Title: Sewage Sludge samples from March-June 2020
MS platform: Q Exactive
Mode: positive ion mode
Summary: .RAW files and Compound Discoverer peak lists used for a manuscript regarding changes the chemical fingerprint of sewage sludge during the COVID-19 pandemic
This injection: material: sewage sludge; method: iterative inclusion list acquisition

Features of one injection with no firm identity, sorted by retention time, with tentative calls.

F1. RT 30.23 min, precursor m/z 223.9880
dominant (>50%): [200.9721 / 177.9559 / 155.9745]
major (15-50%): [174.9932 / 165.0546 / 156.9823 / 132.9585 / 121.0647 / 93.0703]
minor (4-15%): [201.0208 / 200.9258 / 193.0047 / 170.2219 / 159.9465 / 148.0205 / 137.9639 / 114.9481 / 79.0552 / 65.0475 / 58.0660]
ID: Likely inorganic or metal-containing ion. Estimated probability 0.80.

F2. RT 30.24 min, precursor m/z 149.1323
dominant (>50%): [149.1324 [precursor]]
major (15-50%): [121.1011 [C9H13+] / 121.0284 / 107.0858 [C8H11+] / 105.0340 / 93.0705 [C7H9+] / 81.0704 [C6H9+]]
minor (4-15%): [137.8748 / 125.8564 / 121.0371 / 111.0443 / 95.0860 [C7H11+] / 91.0548 [C7H7+] / 79.0546 [C6H7+] / 69.0705 [C5H9+] / 67.0551 [C5H7+] / 65.0393 [C5H5+]]
ID: Composition C11H17+; not identified further. Estimated probability 1.00.

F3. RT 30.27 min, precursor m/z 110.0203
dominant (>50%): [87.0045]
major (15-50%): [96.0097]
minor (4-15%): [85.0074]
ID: Likely magnesium adduct ion: MgC2H4N3O+. Estimated probability 0.92.

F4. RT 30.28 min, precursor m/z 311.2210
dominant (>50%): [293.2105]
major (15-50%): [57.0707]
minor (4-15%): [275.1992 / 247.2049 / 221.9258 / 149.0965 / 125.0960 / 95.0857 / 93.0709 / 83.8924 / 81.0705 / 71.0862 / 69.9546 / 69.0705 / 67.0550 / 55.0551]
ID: Composition C18H31O4+; not identified further.

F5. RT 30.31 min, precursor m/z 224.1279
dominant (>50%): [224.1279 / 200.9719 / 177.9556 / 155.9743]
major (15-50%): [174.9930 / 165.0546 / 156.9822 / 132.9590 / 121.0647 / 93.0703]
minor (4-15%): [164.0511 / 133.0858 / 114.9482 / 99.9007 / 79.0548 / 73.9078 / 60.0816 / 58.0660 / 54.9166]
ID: Ion formula probably C12H18NO3+. Much of the strong signal is not assigned to this ion.

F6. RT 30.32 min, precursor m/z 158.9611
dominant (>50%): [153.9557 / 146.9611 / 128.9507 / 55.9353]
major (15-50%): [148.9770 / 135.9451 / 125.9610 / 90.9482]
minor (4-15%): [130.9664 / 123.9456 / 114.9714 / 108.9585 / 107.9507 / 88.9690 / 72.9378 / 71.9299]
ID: Likely inorganic or metal-containing ion. Estimated probability 0.80.

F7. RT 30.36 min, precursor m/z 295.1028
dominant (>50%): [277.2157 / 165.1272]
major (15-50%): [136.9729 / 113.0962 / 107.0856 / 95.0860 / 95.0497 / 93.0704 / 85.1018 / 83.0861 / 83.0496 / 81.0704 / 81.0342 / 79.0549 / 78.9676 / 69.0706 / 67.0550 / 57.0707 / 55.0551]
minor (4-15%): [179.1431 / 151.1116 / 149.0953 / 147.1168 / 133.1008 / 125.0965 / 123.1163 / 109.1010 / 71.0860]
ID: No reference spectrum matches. Formula: undetermined. Low-mass fragments fit 95.0860 C7H11+, 95.0497 C6H7O+, 93.0704 C7H9+, 85.1018 C6H13+, 83.0861 C6H11+, 83.0496 C5H7O+, 81.0704 C6H9+, 71.0860 C5H11+.

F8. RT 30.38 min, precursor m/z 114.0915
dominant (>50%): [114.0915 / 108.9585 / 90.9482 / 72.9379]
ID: Ion formula probably C6H12NO+. Much of the strong signal is not assigned to this ion.

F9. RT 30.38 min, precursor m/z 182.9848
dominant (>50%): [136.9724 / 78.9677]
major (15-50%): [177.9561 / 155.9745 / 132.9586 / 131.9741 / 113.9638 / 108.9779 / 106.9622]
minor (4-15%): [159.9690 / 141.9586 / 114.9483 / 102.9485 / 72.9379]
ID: Likely inorganic or metal-containing ion. Estimated probability 0.80.

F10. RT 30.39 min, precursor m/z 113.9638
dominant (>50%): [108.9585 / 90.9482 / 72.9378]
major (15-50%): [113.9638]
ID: Likely iron adduct ion: FeC2H4NO+. Estimated probability 0.97.

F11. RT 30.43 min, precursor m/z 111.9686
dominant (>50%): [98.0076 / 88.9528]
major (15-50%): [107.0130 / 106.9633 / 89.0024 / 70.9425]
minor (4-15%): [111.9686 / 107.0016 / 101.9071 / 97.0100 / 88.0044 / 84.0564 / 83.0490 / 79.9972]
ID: Likely inorganic or metal-containing ion. A better scan would help confirm this. Estimated probability 0.69.

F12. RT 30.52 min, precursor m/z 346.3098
dominant (>50%): [346.3093 [precursor]]
major (15-50%): [212.2365 / 133.0647 [C9H9O+] / 105.0701 [C8H9+] / 58.0660 [C3H8N+]]
minor (4-15%): [170.2195 / 61.9103]
ID: Likely formula C23H40NO ([M]+, ion C23H40NO+). Estimated probability 0.86.
Structure candidates for C23H40NO [M]+, most likely first: CCCCCCCCCCCC[N+](C)(C)Cc1ccc(C(C)=O)cc1 (in silico): 0.20 | dodecyl-dimethyl-[(2R)-1-oxo-1-phenylpropan-2-yl]azanium, CCCCCCCCCCCC[N+](C)(C)C(C)C(=O)c1ccccc1: 0.03 | not listed: 0.77

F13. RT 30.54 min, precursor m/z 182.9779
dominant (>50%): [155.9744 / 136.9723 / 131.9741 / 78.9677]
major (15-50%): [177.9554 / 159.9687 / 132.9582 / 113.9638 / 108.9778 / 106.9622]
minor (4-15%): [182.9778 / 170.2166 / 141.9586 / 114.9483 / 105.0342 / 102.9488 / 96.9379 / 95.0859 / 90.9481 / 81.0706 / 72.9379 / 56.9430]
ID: Likely formula C4H6O4S2 ([M+H]+, ion C4H7O4S2+).

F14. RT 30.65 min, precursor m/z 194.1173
dominant (>50%): [194.1171 [precursor] / 135.0440 [C8H7O2+]]
major (15-50%): [188.9242 / 149.0594 [C9H9O2+]]
minor (4-15%): [182.8603 / 170.2214 / 138.9656 / 92.0106 / 89.0778 / 58.0660 [C3H8N+]]
ID: [M]+ of C11H16NO2; best candidate, uncertain: (4-carboxyphenyl)methyl-trimethylazanium, C[N+](C)(C)Cc1ccc(C(=O)O)cc1. Estimated probability 0.63.
Structure candidates for C11H16NO2 [M]+, most likely first: (4-carboxyphenyl)methyl-trimethylazanium, C[N+](C)(C)Cc1ccc(C(=O)O)cc1: 0.63 | (3-carboxyphenyl)methyl-trimethylazanium, C[N+](C)(C)Cc1cccc(C(=O)O)c1: 0.03 | not listed: 0.34

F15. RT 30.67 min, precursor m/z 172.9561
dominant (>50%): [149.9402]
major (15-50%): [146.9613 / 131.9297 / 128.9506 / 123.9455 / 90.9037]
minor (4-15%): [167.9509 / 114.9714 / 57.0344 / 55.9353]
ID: Likely inorganic or metal-containing ion. Estimated probability 0.80.

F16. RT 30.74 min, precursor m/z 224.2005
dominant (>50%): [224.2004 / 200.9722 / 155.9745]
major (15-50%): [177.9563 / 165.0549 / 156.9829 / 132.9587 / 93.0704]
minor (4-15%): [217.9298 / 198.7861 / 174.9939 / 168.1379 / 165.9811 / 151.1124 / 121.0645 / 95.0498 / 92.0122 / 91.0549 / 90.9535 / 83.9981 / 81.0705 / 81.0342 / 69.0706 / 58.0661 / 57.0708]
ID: Composition C14H26NO+; not identified further. Much of the strong signal is not assigned to this ion.

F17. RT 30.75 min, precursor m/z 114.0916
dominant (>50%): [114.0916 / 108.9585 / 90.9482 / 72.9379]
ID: Ion formula probably C6H12NO+. Much of the strong signal is not assigned to this ion.

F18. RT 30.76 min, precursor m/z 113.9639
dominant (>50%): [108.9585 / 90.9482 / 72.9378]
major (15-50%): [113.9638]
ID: Likely iron adduct ion: FeC2H4NO+. Estimated probability 0.97.

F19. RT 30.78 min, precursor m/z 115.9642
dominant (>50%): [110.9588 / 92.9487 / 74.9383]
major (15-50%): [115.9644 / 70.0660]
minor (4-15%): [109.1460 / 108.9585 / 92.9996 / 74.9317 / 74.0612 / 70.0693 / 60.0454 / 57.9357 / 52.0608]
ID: Likely inorganic or metal-containing ion. Estimated probability 0.80.
